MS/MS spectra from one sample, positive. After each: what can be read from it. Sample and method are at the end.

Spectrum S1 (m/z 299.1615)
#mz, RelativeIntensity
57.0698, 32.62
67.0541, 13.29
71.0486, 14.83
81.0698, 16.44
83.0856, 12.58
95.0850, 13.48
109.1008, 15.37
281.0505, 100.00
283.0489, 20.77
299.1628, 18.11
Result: Reads as siloxane background ion. (p = 0.95). RT = 13.1 min

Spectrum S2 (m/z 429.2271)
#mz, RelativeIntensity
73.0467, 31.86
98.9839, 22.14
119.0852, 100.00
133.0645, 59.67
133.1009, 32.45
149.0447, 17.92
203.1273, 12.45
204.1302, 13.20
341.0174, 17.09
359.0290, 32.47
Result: Low-mass fragments fit 133.1009 C10H13+, 119.0852 C9H11+. RT = 13.1 min

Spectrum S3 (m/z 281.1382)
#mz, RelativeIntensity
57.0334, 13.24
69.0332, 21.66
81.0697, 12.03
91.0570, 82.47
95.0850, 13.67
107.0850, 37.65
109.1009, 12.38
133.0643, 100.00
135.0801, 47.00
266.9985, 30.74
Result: C15H21O5+; most likely C15H20O5 as [M+H]+. No structure assigned. (p = 0.87). RT = 13.2 min.
Assigned peaks: m/z 57.0334 C3H5O+; m/z 69.0332 C4H5O+; m/z 81.0697 C6H9+; m/z 95.0850 C7H11+; m/z 107.0850 C8H11+; m/z 109.1009 C8H13+; m/z 133.0643 C9H9O+; m/z 135.0801 C9H11O+
Structure candidates for C15H20O5 [M+H]+, most likely first: CC=Cc1ccc(OC2OC(C)C(O)C(O)C2O)cc1 (in silico) (0.08); Cc1ccc2c(c1)COC21OC(CCO)CC(O)C1O (0.03); other (0.89)

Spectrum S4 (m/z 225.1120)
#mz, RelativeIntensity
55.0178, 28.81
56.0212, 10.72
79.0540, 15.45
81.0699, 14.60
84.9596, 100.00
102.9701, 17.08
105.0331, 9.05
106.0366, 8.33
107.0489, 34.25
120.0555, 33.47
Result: The ion is C12H17O4+. A better scan would help confirm this. Some main peaks are unassigned, so the spectrum may be mixed. RT = 13.2 min

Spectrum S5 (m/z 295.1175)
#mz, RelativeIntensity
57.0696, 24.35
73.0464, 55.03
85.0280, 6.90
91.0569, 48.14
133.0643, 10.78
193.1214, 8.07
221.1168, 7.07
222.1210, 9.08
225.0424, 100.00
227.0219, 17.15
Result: Reads as siloxane background ion. (p = 0.95). RT = 13.2 min

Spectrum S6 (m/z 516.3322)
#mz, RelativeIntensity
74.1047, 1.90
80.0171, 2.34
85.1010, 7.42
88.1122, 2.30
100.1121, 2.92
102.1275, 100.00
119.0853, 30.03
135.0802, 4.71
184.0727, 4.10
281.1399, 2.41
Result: Tentative formulas, best first: C30H46NO6+ 0.87. Assuming C30H46NO6+: fragment formulas: 135.0802 C9H11O+, 119.0853 C9H11+, 102.1275 C6H16N+, 85.1010 C6H13+. RT = 13.2 min

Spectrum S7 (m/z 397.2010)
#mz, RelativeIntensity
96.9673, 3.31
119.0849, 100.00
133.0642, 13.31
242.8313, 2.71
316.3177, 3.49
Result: Ion formula probably C24H29O5+. (p = 0.88). RT = 13.2 min.
Assigned peaks: m/z 119.0849 C9H11+; m/z 133.0642 C9H9O+

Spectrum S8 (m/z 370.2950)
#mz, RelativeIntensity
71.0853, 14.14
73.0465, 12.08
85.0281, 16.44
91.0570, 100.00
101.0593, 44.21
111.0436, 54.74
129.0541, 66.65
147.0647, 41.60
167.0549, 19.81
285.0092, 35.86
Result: C21H40NO4+; most likely C21H36O4 as [M+NH4]+. No structure assigned. (p = 0.94). RT = 13.2 min.
Assigned peaks: m/z 71.0853 C5H11+; m/z 85.0281 C4H5O2+; m/z 101.0593 C5H9O2+; m/z 111.0436 C6H7O2+; m/z 129.0541 C6H9O3+; m/z 147.0647 C6H11O4+

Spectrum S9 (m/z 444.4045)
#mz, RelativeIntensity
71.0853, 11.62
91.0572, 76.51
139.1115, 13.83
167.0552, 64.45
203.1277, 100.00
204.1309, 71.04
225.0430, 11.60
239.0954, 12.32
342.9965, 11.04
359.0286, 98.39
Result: Tentatively bis (2ethylhexyl) sebacate, CCCCC(CC)COC(=O)CCCCCCCCC(=O)OCC(CC)CCCC or a related isomer (C26H50O4, [M+NH4]+). Some main peaks are unassigned, so the spectrum may be mixed. RT = 13.2 min

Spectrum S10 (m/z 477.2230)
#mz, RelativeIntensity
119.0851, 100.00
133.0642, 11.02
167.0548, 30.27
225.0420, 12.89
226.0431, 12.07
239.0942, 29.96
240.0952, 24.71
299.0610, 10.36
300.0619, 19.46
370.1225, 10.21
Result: Low-mass fragments fit 119.0851 C9H11+. RT = 13.3 min

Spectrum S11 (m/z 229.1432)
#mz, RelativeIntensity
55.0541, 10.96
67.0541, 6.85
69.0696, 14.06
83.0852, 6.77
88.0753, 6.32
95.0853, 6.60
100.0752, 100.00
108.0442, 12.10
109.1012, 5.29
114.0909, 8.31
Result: Ion formula probably C12H21O4+. Another ion of the same compound would help confirm this. Some main peaks are unassigned, so the spectrum may be mixed. RT = 13.3 min

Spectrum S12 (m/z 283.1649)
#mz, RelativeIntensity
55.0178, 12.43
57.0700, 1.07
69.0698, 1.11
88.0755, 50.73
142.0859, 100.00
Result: Ion formula probably C14H23N2O4+. (p = 0.74). RT = 13.3 min.
Assigned peaks: m/z 55.0178 C3H3O+; m/z 88.0755 C4H10NO+; m/z 142.0859 C7H12NO2+

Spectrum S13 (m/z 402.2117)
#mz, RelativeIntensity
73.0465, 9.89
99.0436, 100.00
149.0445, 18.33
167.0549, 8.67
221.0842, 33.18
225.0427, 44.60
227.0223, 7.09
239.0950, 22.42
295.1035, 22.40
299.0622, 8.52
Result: Reads as siloxane background ion. (p = 0.95). RT = 13.3 min

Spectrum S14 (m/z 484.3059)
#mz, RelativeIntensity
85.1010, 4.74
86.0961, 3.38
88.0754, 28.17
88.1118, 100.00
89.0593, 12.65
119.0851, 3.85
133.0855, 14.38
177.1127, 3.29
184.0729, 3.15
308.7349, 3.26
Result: Low-mass fragments fit 133.0855 C6H13O3+, 89.0593 C4H9O2+, 88.1118 C5H14N+, 88.0754 C4H10NO+. RT = 13.4 min

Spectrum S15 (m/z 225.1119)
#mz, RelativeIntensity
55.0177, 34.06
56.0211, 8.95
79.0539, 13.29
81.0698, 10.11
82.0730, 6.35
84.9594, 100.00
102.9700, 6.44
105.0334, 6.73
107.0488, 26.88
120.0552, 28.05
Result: The ion is C12H17O4+. A better scan would help confirm this. Some main peaks are unassigned, so the spectrum may be mixed. RT = 13.4 min

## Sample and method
Sample origin: Homo sapiens
MS platform: Orbitrap Eclipse
Study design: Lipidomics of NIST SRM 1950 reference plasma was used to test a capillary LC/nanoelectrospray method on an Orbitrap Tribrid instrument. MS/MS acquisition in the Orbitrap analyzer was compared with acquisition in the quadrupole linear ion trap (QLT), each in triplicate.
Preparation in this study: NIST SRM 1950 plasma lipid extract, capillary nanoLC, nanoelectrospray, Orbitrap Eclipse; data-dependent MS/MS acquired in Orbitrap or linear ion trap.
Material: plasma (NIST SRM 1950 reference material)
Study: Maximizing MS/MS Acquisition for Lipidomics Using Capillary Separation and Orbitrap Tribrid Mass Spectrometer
Tags: lipidomics, nanoLC, tribrid instrument
